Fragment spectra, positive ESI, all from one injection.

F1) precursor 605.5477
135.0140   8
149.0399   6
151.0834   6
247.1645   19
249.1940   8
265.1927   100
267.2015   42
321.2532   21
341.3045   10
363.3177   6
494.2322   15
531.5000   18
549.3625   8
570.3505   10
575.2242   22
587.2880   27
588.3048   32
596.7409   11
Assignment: Best ion formula, uncertain: C39H73O4+. A better scan would help confirm this. tR 12.2 min.

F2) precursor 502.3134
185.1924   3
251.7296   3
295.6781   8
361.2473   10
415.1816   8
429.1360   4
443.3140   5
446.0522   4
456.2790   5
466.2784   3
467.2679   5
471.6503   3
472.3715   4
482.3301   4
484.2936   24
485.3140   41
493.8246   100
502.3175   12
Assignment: Best ion formula, uncertain: C29H44NO6+. A better scan would help confirm this. Much of the strong signal is not assigned to this ion. tR 12.3 min.

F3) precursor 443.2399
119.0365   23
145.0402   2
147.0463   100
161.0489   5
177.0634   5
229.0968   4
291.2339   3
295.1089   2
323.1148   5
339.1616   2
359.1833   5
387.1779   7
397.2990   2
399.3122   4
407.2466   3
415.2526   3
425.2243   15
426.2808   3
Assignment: Best ion formula, uncertain: C26H35O6+. Much of the strong signal is not assigned to this ion. tR 12.3 min.

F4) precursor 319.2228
194.8403   5
197.1882   6 C13H25O+ loss of C5H7NaO2
221.1504   100 C12H22NaO2+ loss of C6H10O
248.8913   5
249.1456   39 C13H22NaO3+ loss of C5H10
319.2237   27 precursor
Assignment: Ion C18H32NaO3+, likely [M+Na]+ of C18H32O3; structure open. (p = 0.83). tR 12.4 min.

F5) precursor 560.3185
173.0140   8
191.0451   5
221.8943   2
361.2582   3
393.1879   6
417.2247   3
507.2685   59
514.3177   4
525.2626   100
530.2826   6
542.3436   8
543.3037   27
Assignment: Best ion formula, uncertain: C31H46NO8+. A better scan would help confirm this. Much of the strong signal is not assigned to this ion. tR 12.6 min.

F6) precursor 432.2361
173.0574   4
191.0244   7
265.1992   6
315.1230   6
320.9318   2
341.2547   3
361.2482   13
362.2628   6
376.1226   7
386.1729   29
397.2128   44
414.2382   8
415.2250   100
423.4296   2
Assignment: Best ion formula, uncertain: C24H34NO6+. A better scan would help confirm this. Much of the strong signal is not assigned to this ion. tR 12.6 min.

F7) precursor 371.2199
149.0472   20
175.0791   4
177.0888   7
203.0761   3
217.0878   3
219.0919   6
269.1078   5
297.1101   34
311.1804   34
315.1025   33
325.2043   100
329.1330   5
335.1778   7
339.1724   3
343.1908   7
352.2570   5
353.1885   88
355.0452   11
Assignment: Best ion formula, uncertain: C23H31O4+. A better scan would help confirm this. Much of the strong signal is not assigned to this ion. tR 12.6 min.

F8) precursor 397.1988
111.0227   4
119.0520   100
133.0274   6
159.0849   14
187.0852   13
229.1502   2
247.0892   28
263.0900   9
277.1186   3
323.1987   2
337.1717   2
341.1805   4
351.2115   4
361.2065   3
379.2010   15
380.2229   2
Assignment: Best ion formula, uncertain: C24H29O5+. A better scan would help confirm this. Much of the strong signal is not assigned to this ion. tR 12.7 min.

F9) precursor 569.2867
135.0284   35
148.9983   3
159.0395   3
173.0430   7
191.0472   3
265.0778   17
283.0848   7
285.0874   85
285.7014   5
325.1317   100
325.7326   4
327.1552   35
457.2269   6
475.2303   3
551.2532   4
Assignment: Best ion formula, uncertain: C36H41O6+. A better scan would help confirm this. Much of the strong signal is not assigned to this ion. tR 12.7 min.

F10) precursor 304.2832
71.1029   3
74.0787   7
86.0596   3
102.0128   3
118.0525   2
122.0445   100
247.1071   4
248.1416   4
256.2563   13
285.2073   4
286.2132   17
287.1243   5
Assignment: Best ion formula, uncertain: C17H38NO3+. A better scan would help confirm this. Much of the strong signal is not assigned to this ion. tR 12.8 min.

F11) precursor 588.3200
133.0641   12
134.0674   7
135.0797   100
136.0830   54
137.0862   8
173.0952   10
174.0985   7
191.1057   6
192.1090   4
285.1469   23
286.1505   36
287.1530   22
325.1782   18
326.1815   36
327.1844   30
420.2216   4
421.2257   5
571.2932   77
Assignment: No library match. No confident formula. Losses from the precursor: NH3 to 571.2932. Low-mass fragments fit 135.0797 C9H11O+. tR 12.8 min.

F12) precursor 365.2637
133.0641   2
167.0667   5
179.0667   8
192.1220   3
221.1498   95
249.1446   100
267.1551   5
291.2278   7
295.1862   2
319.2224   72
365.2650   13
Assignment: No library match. Tentative formulas, best first: C20H36F3O2+ (score 0.31, explains 94%); C20H38NaO4+ (score 0.20, explains 94%). Losses from the precursor: C2H6O to 319.2224. tR 12.9 min.

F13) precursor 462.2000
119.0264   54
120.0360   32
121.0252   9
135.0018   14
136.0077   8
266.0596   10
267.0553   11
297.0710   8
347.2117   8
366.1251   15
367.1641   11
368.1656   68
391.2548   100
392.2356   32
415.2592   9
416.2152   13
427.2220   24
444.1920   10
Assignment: Best ion formula, uncertain: C26H28N3O5+. A better scan would help confirm this. Much of the strong signal is not assigned to this ion. tR 12.9 min.

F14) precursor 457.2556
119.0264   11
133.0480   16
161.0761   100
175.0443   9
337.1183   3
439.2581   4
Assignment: Best ion formula, uncertain: C27H37O6+. A better scan would help confirm this. Much of the strong signal is not assigned to this ion. tR 13.0 min.

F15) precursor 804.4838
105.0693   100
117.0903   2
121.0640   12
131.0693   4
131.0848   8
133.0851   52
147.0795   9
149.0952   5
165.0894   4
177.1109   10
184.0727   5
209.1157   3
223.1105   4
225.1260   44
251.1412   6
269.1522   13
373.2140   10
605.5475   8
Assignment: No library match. No confident formula. Low-mass fragments fit 133.0851 C6H13O3+, 131.0848 C10H11+, 121.0640 C8H9O+, 105.0693 C8H9+. tR 13.0 min.

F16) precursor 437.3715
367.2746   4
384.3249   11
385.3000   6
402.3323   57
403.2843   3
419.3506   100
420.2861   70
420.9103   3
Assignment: Best ion formula, uncertain: C26H49N2O3+. A better scan would help confirm this. Much of the strong signal is not assigned to this ion. tR 13.1 min.

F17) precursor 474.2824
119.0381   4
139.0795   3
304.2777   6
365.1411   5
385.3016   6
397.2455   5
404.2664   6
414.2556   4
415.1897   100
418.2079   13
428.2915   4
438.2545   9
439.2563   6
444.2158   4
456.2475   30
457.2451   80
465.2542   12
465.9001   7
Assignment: Best ion formula, uncertain: C27H40NO6+. A better scan would help confirm this. tR 13.1 min.

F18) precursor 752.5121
103.0384   11 C4H7O3+
121.0641   18 C8H9O+
131.0695   12 C6H11O3+
133.0851   100 C6H13O3+
147.0795   16 C10H11O+
149.0955   6 C10H13O+
165.0901   16 C10H13O2+
175.0952   7 C8H15O4+
177.1109   20 C8H17O4+
184.0725   4
191.1055   7 C12H15O2+
209.1156   6 C12H17O3+
233.1886   47 C16H25O+
259.2045   7 C18H27O+
275.2350   4 C19H31O+
277.2147   69 C18H29O2+
278.2181   4
321.2402   4 C20H33O3+
Assignment: [M+NH4]+ of C38H70O13; a weak lead is CC(C)(C)CC(C)(C)c1ccc(OCCOCCOCCOCCOCCOCCOCCOCCOCCOCCOCCOCCO)cc1 or something close to it. (p = 0.51). tR 13.1 min.
Ranked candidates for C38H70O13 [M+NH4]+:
  0.42 CC(C)(C)CC(C)(C)c1ccc(OCCOCCOCCOCCOCCOCCOCCOCCOCCOCCOCCOCCO)cc1
  0.17 CCCCCCCCc1ccc(OCCOCCOCCOCCOCCOCCOCCOCCOCCOCCOCCOCCO)cc1
  0.41 other

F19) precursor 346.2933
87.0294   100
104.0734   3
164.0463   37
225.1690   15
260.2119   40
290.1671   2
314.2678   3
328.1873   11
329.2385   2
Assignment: Composition C19H40NO4+; not identified further. A better scan would help confirm this. Much of the strong signal is not assigned to this ion. tR 13.2 min.

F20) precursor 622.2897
135.0215   11
227.0327   5 C13H7O4+
419.2190   11
511.2081   100 C29H34ClNO5+•
511.8177   5
604.3741   5
605.3041   4
Assignment: Composition C36H45ClNO6+; not identified further. Likely class: Benzene and substituted derivatives. A better scan would help confirm this. (p = 0.91). tR 13.2 min.

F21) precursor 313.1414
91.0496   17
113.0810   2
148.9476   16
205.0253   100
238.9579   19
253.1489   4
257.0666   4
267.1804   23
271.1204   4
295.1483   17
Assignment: Composition C19H21O4+; not identified further. A better scan would help confirm this. Much of the strong signal is not assigned to this ion. tR 13.4 min.

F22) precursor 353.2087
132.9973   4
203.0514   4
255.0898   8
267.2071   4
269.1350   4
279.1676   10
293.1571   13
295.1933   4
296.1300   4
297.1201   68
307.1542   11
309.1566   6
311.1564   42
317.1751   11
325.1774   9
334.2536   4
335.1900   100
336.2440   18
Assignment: Best ion formula, uncertain: C23H29O3+. A better scan would help confirm this. Much of the strong signal is not assigned to this ion. tR 13.5 min.

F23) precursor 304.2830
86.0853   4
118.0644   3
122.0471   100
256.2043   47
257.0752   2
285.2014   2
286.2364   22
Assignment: Composition C17H38NO3+; not identified further. A better scan would help confirm this. Much of the strong signal is not assigned to this ion. tR 13.8 min.

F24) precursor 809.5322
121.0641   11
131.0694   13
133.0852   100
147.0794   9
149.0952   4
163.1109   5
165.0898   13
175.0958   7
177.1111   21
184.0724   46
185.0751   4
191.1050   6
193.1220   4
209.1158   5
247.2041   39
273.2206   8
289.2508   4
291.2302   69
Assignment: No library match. No confident formula. Low-mass fragments fit 133.0852 C6H13O3+, 131.0694 C6H11O3+, 121.0641 C8H9O+. tR 13.8 min.

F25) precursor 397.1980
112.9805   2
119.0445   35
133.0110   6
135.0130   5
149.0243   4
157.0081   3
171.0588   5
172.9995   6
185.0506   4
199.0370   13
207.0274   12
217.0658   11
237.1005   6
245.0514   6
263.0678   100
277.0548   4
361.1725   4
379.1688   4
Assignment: Composition C24H29O5+; not identified further. A better scan would help confirm this. Much of the strong signal is not assigned to this ion. tR 14.0 min.

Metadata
Organism or sample type: Homo sapiens
Instrument: LTQ Orbitrap Velos
Study design: Lipidomics of human 2B4 cells mock-infected or infected with icSARS-CoV or the icSARS-CoV delta ORF6 mutant at MOI 5. Cells were harvested over a time course from 0 to 72 h post-infection, with replicates per group.
Preparation in this study: Lipids extracted from infected cells; LC-MS on LTQ Orbitrap Velos in positive ionization mode.
Run details: strain: 2B4; dose: MOI 5; material: cells; treatment: icSARS-CoV infection; method: lipidomics, positive ionization, LTQ Orbitrap Velos; time: 0 h post-infection
Title: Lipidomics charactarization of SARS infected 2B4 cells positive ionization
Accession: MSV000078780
